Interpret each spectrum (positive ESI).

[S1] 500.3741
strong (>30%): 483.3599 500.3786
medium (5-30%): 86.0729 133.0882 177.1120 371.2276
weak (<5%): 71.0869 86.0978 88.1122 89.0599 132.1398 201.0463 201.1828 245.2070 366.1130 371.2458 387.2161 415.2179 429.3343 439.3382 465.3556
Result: Low-mass fragments fit 89.0599 C4H9O2+, 88.1122 C5H14N+. Retention time: 0.7 min.

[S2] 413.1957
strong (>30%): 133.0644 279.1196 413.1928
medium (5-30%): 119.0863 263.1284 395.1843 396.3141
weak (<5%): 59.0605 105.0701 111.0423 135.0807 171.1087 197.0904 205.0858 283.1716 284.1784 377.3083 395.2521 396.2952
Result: Neutral losses: H2O to 395.1843. Low-mass fragments fit 135.0807 C9H11O+, 105.0701 C8H9+. Retention time: 0.8 min.

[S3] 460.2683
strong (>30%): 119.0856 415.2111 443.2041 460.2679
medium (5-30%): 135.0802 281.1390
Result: Tentative composition C26H38NO6+. Retention time: 0.8 min.
Assigned peaks: 460.2679: precursor; 415.2111: C24H31O6+; 281.1390: C15H21O5+; 135.0802: C9H11O+; 119.0856: C9H11+

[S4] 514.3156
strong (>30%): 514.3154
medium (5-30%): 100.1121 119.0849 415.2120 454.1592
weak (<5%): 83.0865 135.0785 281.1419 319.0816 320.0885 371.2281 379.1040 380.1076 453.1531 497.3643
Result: Low-mass fragments fit 119.0849 C9H11+, 100.1121 C6H14N+. Retention time: 0.8 min.

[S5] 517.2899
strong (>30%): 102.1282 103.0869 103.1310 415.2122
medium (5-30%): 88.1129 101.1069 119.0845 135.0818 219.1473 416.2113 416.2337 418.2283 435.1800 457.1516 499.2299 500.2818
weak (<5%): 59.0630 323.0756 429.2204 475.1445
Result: Low-mass fragments fit 119.0845 C9H11+, 103.0869 C4H11N2O+, 102.1282 C6H16N+, 101.1069 C5H13N2+. Retention time: 0.8 min.

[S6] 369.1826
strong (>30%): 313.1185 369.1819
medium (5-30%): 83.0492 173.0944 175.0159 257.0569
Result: Tentative composition C21H25N2O4+. Retention time: 0.9 min.
Assigned peaks: 369.1819: precursor; 313.1185: C17H17N2O4+; 83.0492: C5H7O+

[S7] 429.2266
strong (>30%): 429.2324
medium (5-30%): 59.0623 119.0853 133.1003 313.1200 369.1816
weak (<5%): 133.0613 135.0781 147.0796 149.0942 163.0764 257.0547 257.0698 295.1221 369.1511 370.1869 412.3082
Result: Low-mass fragments fit 133.1003 C10H13+, 119.0853 C9H11+. Retention time: 0.9 min.

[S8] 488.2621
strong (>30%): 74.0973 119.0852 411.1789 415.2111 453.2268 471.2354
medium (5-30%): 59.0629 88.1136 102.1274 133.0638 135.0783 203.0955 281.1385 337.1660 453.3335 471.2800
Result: Neutral losses: NH3 to 471.2354. Low-mass fragments fit 119.0852 C9H11+, 102.1274 C6H16N+. Retention time: 0.9 min.

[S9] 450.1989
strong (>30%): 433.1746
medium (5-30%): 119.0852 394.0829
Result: Low-mass fragments fit 119.0852 C9H11+. Tentative formulas, best first: C23H29N3NaO5+ (78% of fragment height). Retention time: 0.9 min.

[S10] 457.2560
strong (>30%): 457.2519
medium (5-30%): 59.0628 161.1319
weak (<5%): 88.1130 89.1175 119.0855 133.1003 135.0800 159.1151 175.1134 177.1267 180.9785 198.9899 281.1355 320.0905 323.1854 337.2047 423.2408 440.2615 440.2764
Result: Low-mass fragments fit 161.1319 C12H17+, 133.1003 C10H13+, 119.0855 C9H11+. Retention time: 0.9 min.

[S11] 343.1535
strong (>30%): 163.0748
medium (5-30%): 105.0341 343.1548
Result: [M+H]+ of C20H22O5; best candidate, uncertain: Di(propylene glycol) dibenzoate, CC(COCC(C)OC(=O)c1ccccc1)OC(=O)c1ccccc1. Class: Benzene and substituted derivatives. Retention time: 0.9 min.
Assigned peaks: 343.1548: precursor; 163.0748: C10H11O2+; 105.0341: C7H5O+
Possible structures for C20H22O5 [M+H]+ (probability): Di(propylene glycol) dibenzoate, CC(COCC(C)OC(=O)c1ccccc1)OC(=O)c1ccccc1 0.69; 2-(2-benzoyloxypropoxy)propyl benzoate, CC(COC(=O)c1ccccc1)OCC(C)OC(=O)c1ccccc1 0.09; 3-(3-benzoyloxypropoxy)propyl benzoate, O=C(OCCCOCCCOC(=O)c1ccccc1)c1ccccc1 0.08; 2-(1-benzoyloxypropan-2-yloxy)propyl benzoate, CC(COC(=O)c1ccccc1)OC(C)COC(=O)c1ccccc1 0.08; something else 0.06

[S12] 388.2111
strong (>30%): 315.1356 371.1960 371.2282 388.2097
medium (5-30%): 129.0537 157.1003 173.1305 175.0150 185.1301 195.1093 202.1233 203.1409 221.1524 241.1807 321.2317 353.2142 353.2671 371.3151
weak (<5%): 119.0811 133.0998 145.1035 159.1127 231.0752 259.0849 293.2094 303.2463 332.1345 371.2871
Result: Neutral losses: C8H13NO5 to 185.1301. Low-mass fragments fit 157.1003 C12H13+, 119.0811 C4H11N2O2+. Retention time: 0.9 min.

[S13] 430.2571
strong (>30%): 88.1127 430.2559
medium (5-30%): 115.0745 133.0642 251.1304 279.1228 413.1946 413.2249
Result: Low-mass fragments fit 88.1127 C5H14N+. Tentative formulas, best first: C25H36NO5+ (56% of fragment height). Retention time: 0.9 min.

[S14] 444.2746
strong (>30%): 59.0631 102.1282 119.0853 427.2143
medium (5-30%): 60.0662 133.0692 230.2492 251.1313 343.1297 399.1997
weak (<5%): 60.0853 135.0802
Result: Low-mass fragments fit 119.0853 C9H11+, 102.1282 C6H16N+. Retention time: 1.0 min.

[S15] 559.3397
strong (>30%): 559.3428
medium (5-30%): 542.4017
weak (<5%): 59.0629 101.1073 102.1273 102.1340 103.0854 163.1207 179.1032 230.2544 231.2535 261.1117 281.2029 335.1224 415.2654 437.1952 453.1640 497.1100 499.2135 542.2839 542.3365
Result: Low-mass fragments fit 103.0854 C4H11N2O+, 102.1273 C6H16N+, 101.1073 C5H13N2+. Retention time: 1.0 min.

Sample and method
Method: positive mode
Run type: pooled QC
Project: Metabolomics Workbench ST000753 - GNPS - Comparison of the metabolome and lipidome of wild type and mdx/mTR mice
Tags: Metabolomics Workbench, ST000753, MS analysis
Repository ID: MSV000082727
